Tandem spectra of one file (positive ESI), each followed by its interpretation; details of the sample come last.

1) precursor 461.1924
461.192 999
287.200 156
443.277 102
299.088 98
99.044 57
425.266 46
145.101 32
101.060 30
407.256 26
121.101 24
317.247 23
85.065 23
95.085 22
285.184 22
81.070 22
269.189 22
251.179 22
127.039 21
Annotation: Ion C26H30NaO6+, likely [M+Na]+ of C26H30O6; structure open. This ion alone may not settle the call. Confidence 0.82. Observed at 321 s.
Annotated peaks: 81.070: C6H9+ | 85.065: C5H9O+ | 95.085: C7H11+ | 99.044: C5H7O2+ | 101.060: C5H9O2+ | 127.039: C6H7O3+ | 145.101: C11H13+ | 251.179: C19H23+ | 269.189: C19H25O+ | 285.184: C19H25O2+ | 287.200: C19H27O2+ | 299.088: C15H16NaO5+ | 461.192: C26H30NaO6+ (precursor)

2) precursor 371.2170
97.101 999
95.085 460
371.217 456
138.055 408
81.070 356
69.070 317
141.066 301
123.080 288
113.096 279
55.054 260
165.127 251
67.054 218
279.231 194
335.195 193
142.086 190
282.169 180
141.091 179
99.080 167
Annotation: Tentative composition C21H32NaO4+. This scan alone may not settle the call. Confidence 0.53. Observed at 322 s.
Annotated peaks: 55.054: C4H7+ | 67.054: C5H7+ | 69.070: C5H9+ | 81.070: C6H9+ | 95.085: C7H11+ | 97.101: C7H13+ | 99.080: C6H11O+ | 113.096: C7H13O+ | 123.080: C8H11O+ | 141.091: C8H13O2+ | 165.127: C11H17O+ | 279.231: C18H31O2+ (loss of C3HNaO2) | 371.217: C21H32NaO4+ (precursor)

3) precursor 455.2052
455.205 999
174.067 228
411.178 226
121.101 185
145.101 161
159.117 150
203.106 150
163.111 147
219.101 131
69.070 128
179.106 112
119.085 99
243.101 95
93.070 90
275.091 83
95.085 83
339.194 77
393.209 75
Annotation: Ion C26H31O7+, likely [M+H]+ of C26H30O7; structure open. Confidence 0.89. Observed at 323 s.
Annotated peaks: 69.070: C5H9+ | 93.070: C7H9+ | 95.085: C7H11+ | 119.085: C9H11+ | 145.101: C11H13+ | 159.117: C12H15+ | 163.111: C11H15O+ | 174.067: C11H10O2+• | 179.106: C11H15O2+ | 203.106: C13H15O2+ | 219.101: C13H15O3+ | 243.101: C15H15O3+ | 275.091: C15H15O5+ | 339.194: C22H27O3+ | 455.205: C26H31O7+ (precursor)

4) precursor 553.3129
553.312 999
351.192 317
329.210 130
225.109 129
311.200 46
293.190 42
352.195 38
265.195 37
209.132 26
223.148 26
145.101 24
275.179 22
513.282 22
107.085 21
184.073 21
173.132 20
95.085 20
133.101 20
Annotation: Small ions: 173.132 C13H17+, 145.101 C11H13+, 133.101 C10H13+, 107.085 C8H11+, 95.085 C7H11+. Observed at 323 s.

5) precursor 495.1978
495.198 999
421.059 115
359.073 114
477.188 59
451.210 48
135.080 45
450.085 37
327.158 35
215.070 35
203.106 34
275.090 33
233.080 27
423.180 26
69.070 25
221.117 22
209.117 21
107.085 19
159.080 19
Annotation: Tentative composition C26H32NaO8+. Confidence 0.73. Observed at 323 s.
Annotated peaks: 69.070: C5H9+ | 107.085: C8H11+ | 135.080: C9H11O+ | 159.080: C11H11O+ | 203.106: C13H15O2+ | 209.117: C12H17O3+ | 215.070: C13H11O3+ | 221.117: C13H17O3+ | 233.080: C13H13O4+ | 275.090: C15H15O5+ | 327.158: C20H23O4+ | 359.073: C16H16NaO8+ | 423.180: C25H27O6+ (loss of CH5NaO2) | 477.188: C26H30NaO7+ (loss of H2O) | 495.198: C26H32NaO8+ (precursor)

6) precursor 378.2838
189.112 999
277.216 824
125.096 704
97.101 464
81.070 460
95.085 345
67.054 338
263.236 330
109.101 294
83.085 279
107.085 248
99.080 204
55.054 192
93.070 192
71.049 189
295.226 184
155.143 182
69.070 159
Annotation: Ion C19H40NO6+, likely [M+NH4]+ of C19H36O6; structure open. Confidence 0.87. Observed at 324 s.
Annotated peaks: 55.054: C4H7+ | 67.054: C5H7+ | 69.070: C5H9+ | 71.049: C4H7O+ | 81.070: C6H9+ | 83.085: C6H11+ | 93.070: C7H9+ | 95.085: C7H11+ | 97.101: C7H13+ | 99.080: C6H11O+ | 107.085: C8H11+ | 109.101: C8H13+ | 125.096: C8H13O+ | 155.143: C10H19O+ | 189.112: C9H17O4+ | 263.236: C18H31O+ | 277.216: C18H29O2+ | 295.226: C18H31O3+ (loss of CH9NO3)

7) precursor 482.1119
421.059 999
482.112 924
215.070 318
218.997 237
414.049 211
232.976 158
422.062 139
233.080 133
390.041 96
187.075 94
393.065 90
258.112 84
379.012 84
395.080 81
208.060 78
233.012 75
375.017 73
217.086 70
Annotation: Tentative formulas, best first: C21H26NO8P2+ (score 0.59, explains 91%). If right, neutral C21H25NO8P2, [M+H]+. Assuming C21H26NO8P2+: fragment formulas: 421.059 C19H19O7P2+, 414.049 C16H18NO8P2+, 395.080 C18H21O6P2+, 393.065 C18H19O6P2+, 379.012 C16H13O7P2+, 258.112 C15H16NO3+, 233.080 C13H13O4+, 233.012 C8H11O4P2+, 232.976 C7H7O5P2+, 218.997 C7H9O4P2+, 217.086 C13H13O3+, 215.070 C13H11O3+, 208.060 C10H10NO4+, 187.075 C12H11O2+. Mass differences fit C5H8 to 414.049. Observed at 325 s.

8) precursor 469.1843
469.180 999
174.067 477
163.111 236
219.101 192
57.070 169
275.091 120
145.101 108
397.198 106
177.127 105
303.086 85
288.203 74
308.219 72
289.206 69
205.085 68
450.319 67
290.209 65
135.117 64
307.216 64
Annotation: Small ions: 163.111 C11H15O+, 145.101 C11H13+, 135.117 C10H15+, 57.070 C4H9+. Observed at 328 s.

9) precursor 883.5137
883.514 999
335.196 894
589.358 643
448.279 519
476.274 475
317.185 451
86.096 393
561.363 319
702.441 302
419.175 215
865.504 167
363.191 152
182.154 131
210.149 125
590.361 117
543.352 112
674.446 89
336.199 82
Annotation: Mass differences fit H2O to 865.504. Small ions: 86.096 C5H12N+. Possible markers: 86.096 (leucine or isoleucine immonium). Observed at 328 s.

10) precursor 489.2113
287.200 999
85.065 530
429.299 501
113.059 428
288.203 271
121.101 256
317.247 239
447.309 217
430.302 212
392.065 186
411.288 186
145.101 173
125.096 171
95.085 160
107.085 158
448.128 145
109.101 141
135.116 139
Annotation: Tentative composition C26H33O9+. This ion alone may not settle the call. Confidence 0.57. Observed at 329 s.
Annotated peaks: 85.065: C5H9O+ | 95.085: C7H11+ | 107.085: C8H11+ | 109.101: C8H13+ | 113.059: C6H9O2+ | 125.096: C8H13O+ | 135.116: C10H15+ | 145.101: C11H13+ | 287.200: C19H27O2+

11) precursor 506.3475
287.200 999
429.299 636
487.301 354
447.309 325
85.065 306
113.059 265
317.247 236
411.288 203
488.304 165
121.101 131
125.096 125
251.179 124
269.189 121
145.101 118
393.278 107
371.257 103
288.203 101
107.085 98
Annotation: Ion C29H48NO6+, likely [M+NH4]+ of C29H44O6; structure open. Confidence 0.81. Observed at 329 s.
Annotated peaks: 85.065: C5H9O+ | 107.085: C8H11+ | 113.059: C6H9O2+ | 125.096: C8H13O+ | 145.101: C11H13+ | 251.179: C19H23+ | 269.189: C19H25O+ | 287.200: C19H27O2+ | 317.247: C21H33O2+ | 371.257: C24H35O3+ | 393.278: C27H37O2+ | 411.288: C27H39O3+ (loss of C2H9NO3) | 429.299: C27H41O4+ (loss of C2H7NO2) | 447.309: C27H43O5+ (loss of C2H5NO)
Structure candidates for C29H44O6 [M+NH4]+, most likely first: CC(=O)OC1CC(C)COC12OC1CC3C4CC(=O)C5CC(O)CCC5(C)C4CCC3(C)C1C2C 0.16 | not listed 0.84

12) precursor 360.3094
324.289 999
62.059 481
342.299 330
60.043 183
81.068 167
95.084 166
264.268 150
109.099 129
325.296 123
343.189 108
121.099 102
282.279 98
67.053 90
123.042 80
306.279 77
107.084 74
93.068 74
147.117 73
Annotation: Ion C20H42NO4+, likely [M+H]+ of C20H41NO4; structure open. This scan alone may not settle the call. Confidence 0.89. Observed at 329 s.
Annotated peaks: 60.043: C2H6NO+ | 62.059: C2H8NO+ | 147.117: C11H15+ | 264.268: C18H34N+ (loss of C2H8O4) | 282.279: C18H36NO+ (loss of C2H6O3) | 306.279: C20H36NO+ (loss of 3 H2O) | 324.289: C20H38NO2+ (loss of 2 H2O) | 342.299: C20H40NO3+ (loss of H2O)

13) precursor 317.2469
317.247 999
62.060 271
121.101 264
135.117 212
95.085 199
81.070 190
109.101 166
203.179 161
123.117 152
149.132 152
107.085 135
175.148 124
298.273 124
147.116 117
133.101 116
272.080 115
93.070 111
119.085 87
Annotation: Ion formula C21H33O2+; adduct and structure open. Confidence 1.00. Observed at 329 s.
Annotated peaks: 81.070: C6H9+ | 93.070: C7H9+ | 95.085: C7H11+ | 107.085: C8H11+ | 109.101: C8H13+ | 119.085: C9H11+ | 123.117: C9H15+ | 133.101: C10H13+ | 135.117: C10H15+ | 147.116: C11H15+ | 149.132: C11H17+ | 175.148: C13H19+ | 203.179: C15H23+ | 317.247: C21H33O2+ (precursor)

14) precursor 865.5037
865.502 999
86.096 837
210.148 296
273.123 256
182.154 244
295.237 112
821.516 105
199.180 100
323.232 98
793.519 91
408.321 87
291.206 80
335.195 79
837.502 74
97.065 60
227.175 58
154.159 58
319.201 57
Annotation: Mass differences fit CO2 to 821.516. Small ions: 154.159 C10H20N+, 97.065 C6H9O+, 86.096 C5H12N+. Possible markers: 86.096 (leucine or isoleucine immonium). Observed at 331 s.

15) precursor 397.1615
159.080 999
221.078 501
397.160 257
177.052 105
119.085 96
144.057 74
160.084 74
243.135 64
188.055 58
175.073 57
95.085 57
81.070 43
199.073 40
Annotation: Tentative composition C21H26NaO6+. Confidence 0.83. Observed at 331 s.
Annotated peaks: 81.070: C6H9+ | 95.085: C7H11+ | 119.085: C9H11+ | 159.080: C11H11O+ | 175.073: C9H12NaO2+ | 177.052: C8H10NaO3+ | 199.073: C11H12NaO2+ | 221.078: C10H14NaO4+ | 243.135: C14H20NaO2+ | 397.160: C21H26NaO6+ (precursor)

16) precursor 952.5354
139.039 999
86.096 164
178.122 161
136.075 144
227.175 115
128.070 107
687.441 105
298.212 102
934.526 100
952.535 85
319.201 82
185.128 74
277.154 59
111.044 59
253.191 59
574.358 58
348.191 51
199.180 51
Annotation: Mass differences fit H2O to 934.526. Small ions: 139.039 C7H7O3+, 136.075 C8H10NO+, 128.070 C6H10NO2+, 111.044 C6H7O2+, 86.096 C5H12N+. Possible markers: 86.096 (leucine or isoleucine immonium). Observed at 332 s.

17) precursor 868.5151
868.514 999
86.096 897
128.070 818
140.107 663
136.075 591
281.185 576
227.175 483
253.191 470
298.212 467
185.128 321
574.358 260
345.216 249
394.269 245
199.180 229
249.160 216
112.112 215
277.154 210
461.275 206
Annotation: Small ions: 140.107 C8H14NO+, 136.075 C8H10NO+, 128.070 C6H10NO2+, 112.112 C7H14N+, 86.096 C5H12N+. Possible markers: 136.075 (tyrosine immonium), 86.096 (leucine or isoleucine immonium). Observed at 334 s.

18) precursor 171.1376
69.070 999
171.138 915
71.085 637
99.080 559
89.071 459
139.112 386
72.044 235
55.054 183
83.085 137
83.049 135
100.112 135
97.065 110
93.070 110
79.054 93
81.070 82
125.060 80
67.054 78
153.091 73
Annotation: Ion C10H19O2+, likely [M+H]+ of C10H18O2; structure open. Confidence 0.78. Observed at 334 s.
Annotated peaks: 55.054: C4H7+ | 67.054: C5H7+ | 69.070: C5H9+ | 71.085: C5H11+ | 79.054: C6H7+ (loss of C4H12O2) | 81.070: C6H9+ (loss of C4H10O2) | 83.049: C5H7O+ (loss of C5H12O) | 83.085: C6H11+ (loss of C4H8O2) | 93.070: C7H9+ (loss of C3H10O2) | 97.065: C6H9O+ (loss of C4H10O) | 99.080: C6H11O+ (loss of C4H8O) | 139.112: C9H15O+ (loss of CH4O) | 171.138: C10H19O2+ (precursor)

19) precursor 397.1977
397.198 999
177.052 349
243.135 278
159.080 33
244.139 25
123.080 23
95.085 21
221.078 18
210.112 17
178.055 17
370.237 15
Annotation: Ion C22H30NaO5+, likely [M+Na]+ of C22H30O5; structure open. Confidence 0.85. Observed at 334 s.
Annotated peaks: 95.085: C7H11+ | 123.080: C8H11O+ | 159.080: C11H11O+ | 177.052: C8H10NaO3+ | 221.078: C10H14NaO4+ | 243.135: C14H20NaO2+ | 397.198: C22H30NaO5+ (precursor)

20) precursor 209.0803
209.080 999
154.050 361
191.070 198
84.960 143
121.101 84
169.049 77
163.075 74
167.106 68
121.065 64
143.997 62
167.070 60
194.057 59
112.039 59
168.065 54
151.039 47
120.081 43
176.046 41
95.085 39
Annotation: Mass differences fit H2O to 191.070, C2H2O to 167.070, CH2O2 to 163.075. Small ions: 169.049 C8H9O4+, 168.065 C8H10NO3+, 167.070 C9H11O3+, 154.050 C7H8NO3+, 121.065 C8H9O+, 95.085 C7H11+. Observed at 336 s.

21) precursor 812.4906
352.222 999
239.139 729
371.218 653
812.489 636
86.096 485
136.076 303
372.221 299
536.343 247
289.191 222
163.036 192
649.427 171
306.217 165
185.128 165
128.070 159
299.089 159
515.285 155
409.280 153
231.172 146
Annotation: Small ions: 136.076 C8H10NO+, 128.070 C6H10NO2+, 86.096 C5H12N+. Possible markers: 136.076 (tyrosine immonium), 86.096 (leucine or isoleucine immonium). Observed at 336 s.

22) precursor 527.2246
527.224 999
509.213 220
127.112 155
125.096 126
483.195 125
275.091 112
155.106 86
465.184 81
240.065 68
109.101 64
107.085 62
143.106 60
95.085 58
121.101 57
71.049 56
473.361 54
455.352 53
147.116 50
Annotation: Ion C27H36NaO9+, likely [M+Na]+ of C27H36O9; structure open. This scan alone may not settle the call. Confidence 0.86. Observed at 337 s.
Annotated peaks: 71.049: C4H7O+ | 95.085: C7H11+ | 107.085: C8H11+ | 109.101: C8H13+ | 125.096: C8H13O+ | 127.112: C8H15O+ | 143.106: C8H15O2+ | 147.116: C11H15+ | 155.106: C9H15O2+ | 275.091: C15H15O5+ | 509.213: C27H34NaO8+ (loss of H2O) | 527.224: C27H36NaO9+ (precursor)

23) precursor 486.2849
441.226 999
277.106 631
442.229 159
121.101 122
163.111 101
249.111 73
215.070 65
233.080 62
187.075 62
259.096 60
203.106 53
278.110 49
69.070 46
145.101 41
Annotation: Ion C28H40NO6+, likely [M+NH4]+ of C28H36O6; structure open. Confidence 0.73. Observed at 338 s.
Annotated peaks: 69.070: C5H9+ | 145.101: C11H13+ | 163.111: C11H15O+ | 187.075: C12H11O2+ | 203.106: C13H15O2+ | 215.070: C13H11O3+ | 233.080: C13H13O4+ | 249.111: C14H17O4+ | 259.096: C15H15O4+ | 277.106: C15H17O5+ | 441.226: C26H33O6+ (loss of C2H7N)

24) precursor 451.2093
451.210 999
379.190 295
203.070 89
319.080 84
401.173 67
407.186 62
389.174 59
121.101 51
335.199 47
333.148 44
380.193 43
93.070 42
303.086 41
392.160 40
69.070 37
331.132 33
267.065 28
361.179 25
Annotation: Likely calcium adduct ion: CaC18H38N3O5Cl+. Confidence 0.53. Observed at 339 s.

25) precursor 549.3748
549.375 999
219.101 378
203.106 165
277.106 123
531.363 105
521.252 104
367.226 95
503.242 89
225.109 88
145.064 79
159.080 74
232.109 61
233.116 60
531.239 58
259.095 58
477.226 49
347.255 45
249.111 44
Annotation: Ion C30H54NaO7+, likely [M+Na]+ of C30H54O7; structure open. Confidence 0.83. Observed at 341 s.
Annotated peaks: 145.064: C10H9O+ | 159.080: C11H11O+ | 203.106: C13H15O2+ | 219.101: C13H15O3+ | 225.109: C10H18NaO4+ | 232.109: C14H16O3+• | 233.116: C14H17O3+ | 249.111: C14H17O4+ | 347.255: C20H36NaO3+ | 531.363: C30H52NaO6+ (loss of H2O) | 549.375: C30H54NaO7+ (precursor)

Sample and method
Organism or sample type: Alternaria
Acquired on: Q Exactive
Study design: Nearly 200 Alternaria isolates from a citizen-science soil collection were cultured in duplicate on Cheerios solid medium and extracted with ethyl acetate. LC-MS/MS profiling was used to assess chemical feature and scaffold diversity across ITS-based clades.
Time: 3 weeks
Material: fungal culture extract
Method: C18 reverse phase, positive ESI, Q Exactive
Extract: ethyl acetate
Study: Chemical and Genetic Fungal Diversity
Tags: LCMS, ALTERNARIA
MassIVE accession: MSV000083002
